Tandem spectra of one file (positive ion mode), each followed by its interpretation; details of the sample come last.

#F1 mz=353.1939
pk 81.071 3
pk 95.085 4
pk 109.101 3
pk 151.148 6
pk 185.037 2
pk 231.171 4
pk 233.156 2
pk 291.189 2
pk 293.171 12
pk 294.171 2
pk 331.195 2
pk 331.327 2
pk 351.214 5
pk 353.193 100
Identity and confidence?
Tentative composition C17H30NaO6+. A better scan would help confirm this. It comes off at 5.5 min.

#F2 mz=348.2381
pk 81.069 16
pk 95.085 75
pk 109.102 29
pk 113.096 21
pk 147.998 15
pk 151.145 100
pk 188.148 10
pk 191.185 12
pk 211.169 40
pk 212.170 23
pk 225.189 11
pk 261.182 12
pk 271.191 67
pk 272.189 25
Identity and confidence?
Ion C17H34NO6+, likely [M+NH4]+ of C17H30O6; structure open. A better scan would help confirm this. (p = 0.93). It comes off at 5.5 min.
Possible structures for C17H30O6 [M+NH4]+ (probability): (3,7-diacetyloxy-2,8-dimethylnonan-5-yl) acetate, CC(=O)OC(CC(OC(C)=O)C(C)C)CC(OC(C)=O)C(C)C: 0.10; 2,2-bis(acetyloxymethyl)nonyl acetate, CCCCCCCC(COC(C)=O)(COC(C)=O)COC(C)=O: 0.04; other: 0.86
Peak assignments: 81.069 C6H9+; 95.085 C7H11+; 109.102 C8H13+; 113.096 C7H13O+; 211.169 C13H23O2+; 271.191 C15H27O4+ loss of C2H7NO2

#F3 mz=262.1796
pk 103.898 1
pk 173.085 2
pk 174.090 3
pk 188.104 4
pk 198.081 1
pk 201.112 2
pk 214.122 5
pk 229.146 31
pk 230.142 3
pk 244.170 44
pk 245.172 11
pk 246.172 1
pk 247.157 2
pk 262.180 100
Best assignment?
The ion is C16H24NO2+. A better scan would help confirm this. (p = 0.91). It comes off at 5.6 min.
Peak assignments: 174.090 C11H12NO+ loss of C5H12O; 214.122 C14H16NO+ loss of C2H8O; 229.146 C15H19NO+•; 244.170 C16H22NO+ loss of H2O; 262.180 C16H24NO2+ (precursor)

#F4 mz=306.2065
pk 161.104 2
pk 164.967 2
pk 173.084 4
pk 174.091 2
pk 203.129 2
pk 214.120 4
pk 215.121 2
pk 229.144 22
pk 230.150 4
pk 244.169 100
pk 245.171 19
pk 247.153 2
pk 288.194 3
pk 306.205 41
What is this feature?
Ion C18H28NO3+, likely [M+H]+ of C18H27NO3; structure open. A better scan would help confirm this. (p = 0.82). It comes off at 5.6 min.
Possible structures for C18H27NO3 [M+H]+ (probability): Droxypropine, CCC(=O)C1(c2ccccc2)CCN(CCOCCO)CC1: 0.38; other: 0.62
Peak assignments: 244.169 C16H22NO+ loss of C2H6O2; 306.205 C18H28NO3+ (precursor)

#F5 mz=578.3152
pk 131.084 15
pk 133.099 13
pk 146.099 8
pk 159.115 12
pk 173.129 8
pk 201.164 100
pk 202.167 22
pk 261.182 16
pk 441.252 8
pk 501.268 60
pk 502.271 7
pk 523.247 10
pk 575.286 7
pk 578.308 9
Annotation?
Tentative composition C27H48NO12+. A better scan would help confirm this. (p = 0.85). It comes off at 5.6 min.
Peak assignments: 201.164 C15H21+; 501.268 C25H41O10+ loss of C2H7NO2

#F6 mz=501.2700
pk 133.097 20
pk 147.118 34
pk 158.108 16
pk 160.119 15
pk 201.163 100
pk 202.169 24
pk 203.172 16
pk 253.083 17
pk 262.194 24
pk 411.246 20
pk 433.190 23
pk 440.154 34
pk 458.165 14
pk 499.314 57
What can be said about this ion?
The ion is C25H41O10+. A better scan would help confirm this. Some main peaks are unassigned, so the spectrum may be mixed. It comes off at 5.6 min.

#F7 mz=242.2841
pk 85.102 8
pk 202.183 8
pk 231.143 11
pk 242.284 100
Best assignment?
The ion is C16H36N+. It comes off at 5.6 min.

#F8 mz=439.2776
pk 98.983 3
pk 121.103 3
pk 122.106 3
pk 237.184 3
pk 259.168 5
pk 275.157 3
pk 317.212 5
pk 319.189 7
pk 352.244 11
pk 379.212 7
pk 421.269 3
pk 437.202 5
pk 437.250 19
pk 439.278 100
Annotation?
Tentative composition C21H40N2NaO6+. Another ion of the same compound would help confirm this. It comes off at 5.6 min.

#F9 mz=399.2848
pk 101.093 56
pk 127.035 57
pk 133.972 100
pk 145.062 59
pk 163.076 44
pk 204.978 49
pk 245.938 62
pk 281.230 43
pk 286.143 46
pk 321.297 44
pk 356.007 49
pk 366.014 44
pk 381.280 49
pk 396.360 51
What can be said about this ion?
Tentative composition C21H39N2O5+. Another ion of the same compound would help confirm this. Some main peaks are unassigned, so the spectrum may be mixed. It comes off at 5.6 min.

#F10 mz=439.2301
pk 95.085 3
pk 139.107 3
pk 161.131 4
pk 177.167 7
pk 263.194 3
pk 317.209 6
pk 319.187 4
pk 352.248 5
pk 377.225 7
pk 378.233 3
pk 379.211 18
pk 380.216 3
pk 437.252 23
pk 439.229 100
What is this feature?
Tentative composition C21H36NaO8+. It comes off at 5.6 min.

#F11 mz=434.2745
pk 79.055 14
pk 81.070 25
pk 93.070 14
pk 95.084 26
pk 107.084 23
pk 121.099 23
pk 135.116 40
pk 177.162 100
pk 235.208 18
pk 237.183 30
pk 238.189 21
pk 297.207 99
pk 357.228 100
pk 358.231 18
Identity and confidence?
The ion is C21H40NO8+. A better scan would help confirm this. It comes off at 5.7 min.

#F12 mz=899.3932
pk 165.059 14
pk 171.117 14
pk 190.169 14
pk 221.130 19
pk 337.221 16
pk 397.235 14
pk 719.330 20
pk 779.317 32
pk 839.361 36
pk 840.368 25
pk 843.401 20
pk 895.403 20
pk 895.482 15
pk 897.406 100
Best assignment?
Neutral losses: C6H12O6 to 719.330. Low-mass fragments fit 171.117 C13H15+. Formula: undetermined. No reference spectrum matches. It comes off at 5.7 min.

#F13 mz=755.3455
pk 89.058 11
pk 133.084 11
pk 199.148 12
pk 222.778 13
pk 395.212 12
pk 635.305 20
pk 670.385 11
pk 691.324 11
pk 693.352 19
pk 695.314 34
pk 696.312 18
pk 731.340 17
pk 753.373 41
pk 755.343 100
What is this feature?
Tentative composition C35H56NaO16+. Another ion of the same compound would help confirm this. It comes off at 5.7 min.

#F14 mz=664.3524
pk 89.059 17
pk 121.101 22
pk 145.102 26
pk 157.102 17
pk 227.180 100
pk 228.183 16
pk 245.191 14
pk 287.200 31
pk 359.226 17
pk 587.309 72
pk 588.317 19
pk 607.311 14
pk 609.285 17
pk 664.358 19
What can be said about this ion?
Tentative composition C31H54NO14+. Another ion of the same compound would help confirm this. (p = 0.78). It comes off at 5.7 min.
Peak assignments: 89.059 C4H9O2+; 121.101 C9H13+; 145.102 C11H13+; 157.102 C12H13+; 227.180 C17H23+; 287.200 C19H27O2+; 359.226 C25H29NO+•; 664.358 C31H54NO14+ (precursor)

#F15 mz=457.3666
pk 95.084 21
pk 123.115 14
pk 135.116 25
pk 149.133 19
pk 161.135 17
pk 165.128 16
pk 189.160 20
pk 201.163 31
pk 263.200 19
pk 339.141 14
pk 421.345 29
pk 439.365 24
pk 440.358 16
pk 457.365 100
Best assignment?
The ion is C30H49O3+. It comes off at 5.7 min.

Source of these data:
Organism or sample type: Homo sapiens
Acquired on: maXis impact HD
This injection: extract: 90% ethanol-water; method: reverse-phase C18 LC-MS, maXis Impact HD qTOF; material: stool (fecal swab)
Data set: American Gut Phase 1 - Metabolomics
Accession: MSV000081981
